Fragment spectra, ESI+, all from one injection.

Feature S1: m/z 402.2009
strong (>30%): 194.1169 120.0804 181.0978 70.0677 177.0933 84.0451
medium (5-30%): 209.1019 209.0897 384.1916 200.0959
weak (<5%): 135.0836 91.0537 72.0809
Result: C21H28N3O5+; most likely C21H27N3O5 as [M+H]+. No structure assigned. Likely class: Carboxylic acids and derivatives. Retention 949 s.
Peak assignments: 384.1916: C21H26N3O4+ (H2O lost) | 200.0959: C12H12N2O+• | 194.1169: C11H16NO2+ | 181.0978: C9H13N2O2+ | 120.0804: C8H10N+ | 84.0451: C4H6NO+
Chance of each structure for C21H27N3O5 [M+H]+: 0.11 CCOC(=O)C(Cc1ccccc1)NC(=O)C1CCCN1C(=O)C1CCC(=O)N1 (in silico) | 0.89 not listed

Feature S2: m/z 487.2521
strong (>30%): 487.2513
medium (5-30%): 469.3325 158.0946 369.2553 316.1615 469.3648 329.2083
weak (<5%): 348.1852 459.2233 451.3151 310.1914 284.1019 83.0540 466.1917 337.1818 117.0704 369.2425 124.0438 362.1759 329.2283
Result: Losses from the precursor: C2H4 to 459.2233. Fragments with one fitting formula: 117.0704 C9H9+. Retention 949 s.

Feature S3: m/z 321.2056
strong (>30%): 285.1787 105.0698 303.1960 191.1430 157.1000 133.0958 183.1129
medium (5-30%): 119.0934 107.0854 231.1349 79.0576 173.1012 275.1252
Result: Losses from the precursor: H2O to 303.1960. Fragments with one fitting formula: 107.0854 C8H11+, 105.0698 C8H9+. Retention 952 s.

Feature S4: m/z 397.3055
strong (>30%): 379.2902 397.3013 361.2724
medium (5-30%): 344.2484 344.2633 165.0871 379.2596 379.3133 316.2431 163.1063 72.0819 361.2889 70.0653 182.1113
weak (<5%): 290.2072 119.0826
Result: Fragments with one fitting formula: 72.0819 C4H10N+, 70.0653 C4H8N+. Retention 952 s.

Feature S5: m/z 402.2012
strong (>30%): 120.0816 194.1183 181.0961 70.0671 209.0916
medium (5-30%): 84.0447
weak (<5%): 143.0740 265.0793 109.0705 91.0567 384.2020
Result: C21H28N3O5+; most likely C21H27N3O5 as [M+H]+. No structure assigned. Likely class: Carboxylic acids and derivatives. Retention 954 s.
Peak assignments: 209.0916: C10H13N2O3+ (C11H15NO2 lost) | 194.1183: C11H16NO2+ | 120.0816: C8H10N+ | 84.0447: C4H6NO+
Chance of each structure for C21H27N3O5 [M+H]+: 0.11 CCOC(=O)C(Cc1ccccc1)NC(=O)C1CCCN1C(=O)C1CCC(=O)N1 (in silico) | 0.89 not listed

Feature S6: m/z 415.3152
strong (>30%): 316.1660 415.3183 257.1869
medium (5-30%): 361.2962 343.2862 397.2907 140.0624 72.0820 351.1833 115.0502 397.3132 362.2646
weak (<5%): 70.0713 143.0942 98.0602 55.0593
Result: Fragments with one fitting formula: 115.0502 C4H7N2O2+, 72.0820 C4H10N+. Retention 954 s.

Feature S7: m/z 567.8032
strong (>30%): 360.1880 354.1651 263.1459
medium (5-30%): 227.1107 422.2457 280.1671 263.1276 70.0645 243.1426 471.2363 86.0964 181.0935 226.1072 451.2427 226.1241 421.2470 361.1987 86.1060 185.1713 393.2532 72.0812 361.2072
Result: Fragments with one fitting formula: 86.0964 C5H12N+, 72.0812 C4H10N+, 70.0645 C4H8N+. Retention 954 s.

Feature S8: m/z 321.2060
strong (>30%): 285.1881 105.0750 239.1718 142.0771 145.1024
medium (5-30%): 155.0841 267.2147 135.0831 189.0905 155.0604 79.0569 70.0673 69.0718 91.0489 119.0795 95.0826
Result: Ion formula probably C19H29O4+. Retention 955 s.

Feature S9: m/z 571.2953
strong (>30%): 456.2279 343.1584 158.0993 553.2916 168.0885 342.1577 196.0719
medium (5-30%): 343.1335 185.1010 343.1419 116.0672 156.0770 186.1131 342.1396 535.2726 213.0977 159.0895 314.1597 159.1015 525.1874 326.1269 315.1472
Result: C29H40N5O7+; most likely C29H39N5O7 as [M+H]+. No structure assigned. What was isolated is the M+1 isotope of that ion. Retention 960 s.

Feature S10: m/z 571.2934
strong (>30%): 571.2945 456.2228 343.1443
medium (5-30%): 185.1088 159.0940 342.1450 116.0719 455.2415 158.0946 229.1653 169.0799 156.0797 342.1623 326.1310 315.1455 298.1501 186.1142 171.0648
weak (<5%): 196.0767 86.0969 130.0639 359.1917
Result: C29H40N5O7+; most likely C29H39N5O7 as [M+H]+. No structure assigned. What was isolated is the M+1 isotope of that ion. Retention 966 s.

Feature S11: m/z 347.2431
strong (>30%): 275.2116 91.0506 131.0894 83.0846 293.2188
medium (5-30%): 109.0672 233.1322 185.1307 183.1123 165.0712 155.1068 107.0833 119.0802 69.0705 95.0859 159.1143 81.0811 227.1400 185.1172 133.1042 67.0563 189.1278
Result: Fragments with one fitting formula: 95.0859 C7H11+, 83.0846 C6H11+, 69.0705 C5H9+. Retention 967 s.

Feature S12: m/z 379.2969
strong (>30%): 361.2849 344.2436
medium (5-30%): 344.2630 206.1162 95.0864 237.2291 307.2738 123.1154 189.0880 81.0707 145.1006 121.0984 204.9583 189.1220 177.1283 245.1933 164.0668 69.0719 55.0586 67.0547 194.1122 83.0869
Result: Losses from the precursor: H2O + NH3 to 344.2630. Fragments with one fitting formula: 95.0864 C7H11+, 81.0707 C6H9+, 67.0547 C5H7+. Retention 967 s.

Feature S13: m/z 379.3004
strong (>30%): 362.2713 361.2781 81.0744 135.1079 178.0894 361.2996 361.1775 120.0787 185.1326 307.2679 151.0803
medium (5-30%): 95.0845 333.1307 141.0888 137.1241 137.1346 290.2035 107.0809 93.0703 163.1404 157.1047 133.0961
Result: Fragments with one fitting formula: 107.0809 C3H11N2O2+, 93.0703 C7H9+. Retention 968 s.

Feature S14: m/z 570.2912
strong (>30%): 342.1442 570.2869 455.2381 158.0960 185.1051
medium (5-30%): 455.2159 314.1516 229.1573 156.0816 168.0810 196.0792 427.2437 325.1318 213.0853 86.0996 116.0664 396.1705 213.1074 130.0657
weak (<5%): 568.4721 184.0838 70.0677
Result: Fragments with one fitting formula: 156.0816 C11H10N+, 130.0657 C9H8N+. Retention 968 s.

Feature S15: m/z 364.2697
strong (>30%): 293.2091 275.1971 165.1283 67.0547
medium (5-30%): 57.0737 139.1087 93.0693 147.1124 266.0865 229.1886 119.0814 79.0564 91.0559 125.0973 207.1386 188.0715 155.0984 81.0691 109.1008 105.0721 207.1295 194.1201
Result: Fragments with one fitting formula: 165.1283 C11H17O+, 147.1124 C6H15N2O2+, 125.0973 C8H13O+, 119.0814 C4H11N2O2+, 109.1008 C8H13+, 93.0693 C7H9+, 67.0547 C5H7+. Retention 977 s.

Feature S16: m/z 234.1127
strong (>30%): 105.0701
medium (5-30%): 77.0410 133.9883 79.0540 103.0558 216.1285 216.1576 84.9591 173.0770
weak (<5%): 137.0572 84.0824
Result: Ion formula probably C13H16NO3+. This spectrum alone may not be enough to confirm it. Retention 979 s.
Peak assignments: 105.0701: C8H9+ (C5H7NO3 lost) | 79.0540: C6H7+ (C7H9NO3 lost)

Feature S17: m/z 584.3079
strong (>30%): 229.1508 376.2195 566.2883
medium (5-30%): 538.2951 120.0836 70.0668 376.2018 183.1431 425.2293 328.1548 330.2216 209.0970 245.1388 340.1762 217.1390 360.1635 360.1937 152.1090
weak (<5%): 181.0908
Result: Composition C30H42N5O7+; not identified further. Another ion of the same compound would help confirm this. Retention 981 s.

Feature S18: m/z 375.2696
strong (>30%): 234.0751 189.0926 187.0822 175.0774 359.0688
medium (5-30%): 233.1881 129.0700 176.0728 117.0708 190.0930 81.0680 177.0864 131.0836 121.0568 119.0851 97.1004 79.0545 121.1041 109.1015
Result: Fragments with one fitting formula: 129.0700 C10H9+, 119.0851 C9H11+, 117.0708 C9H9+, 109.1015 C8H13+, 97.1004 C7H13+, 79.0545 C6H7+. Retention 988 s.

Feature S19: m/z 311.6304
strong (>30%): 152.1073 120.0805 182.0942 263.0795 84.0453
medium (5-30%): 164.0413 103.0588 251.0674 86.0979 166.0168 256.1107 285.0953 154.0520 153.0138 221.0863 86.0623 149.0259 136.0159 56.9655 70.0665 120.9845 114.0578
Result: Fragments with one fitting formula: 84.0453 C4H6NO+. Retention 989 s.

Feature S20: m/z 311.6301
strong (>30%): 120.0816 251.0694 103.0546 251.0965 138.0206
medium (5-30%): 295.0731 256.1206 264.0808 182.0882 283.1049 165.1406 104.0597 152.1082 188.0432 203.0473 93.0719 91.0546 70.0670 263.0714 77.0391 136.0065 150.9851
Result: Fragments with one fitting formula: 103.0546 C8H7+, 91.0546 C7H7+, 77.0391 C6H5+. Retention 991 s.

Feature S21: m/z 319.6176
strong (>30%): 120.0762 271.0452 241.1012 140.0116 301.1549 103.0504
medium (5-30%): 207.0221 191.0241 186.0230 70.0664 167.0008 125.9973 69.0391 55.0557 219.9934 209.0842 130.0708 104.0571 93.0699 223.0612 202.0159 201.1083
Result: Fragments with one fitting formula: 93.0699 C7H9+. Retention 991 s.

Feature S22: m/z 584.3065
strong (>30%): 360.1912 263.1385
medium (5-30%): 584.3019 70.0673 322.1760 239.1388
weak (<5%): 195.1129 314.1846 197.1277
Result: C30H42N5O7+; most likely C30H41N5O7 as [M+H]+. No structure assigned. Another ion of the same compound would help confirm this. Retention 992 s.
Peak assignments: 360.1912: C19H26N3O4+ | 322.1760: C16H24N3O4+ | 263.1385: C14H19N2O3+ | 239.1388: C12H19N2O3+

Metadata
Source given for the study: vinegar
Instrument: Agilent 5977B,  TripleTOF5600
Sample metadata: material: commercial vinegar
Dataset: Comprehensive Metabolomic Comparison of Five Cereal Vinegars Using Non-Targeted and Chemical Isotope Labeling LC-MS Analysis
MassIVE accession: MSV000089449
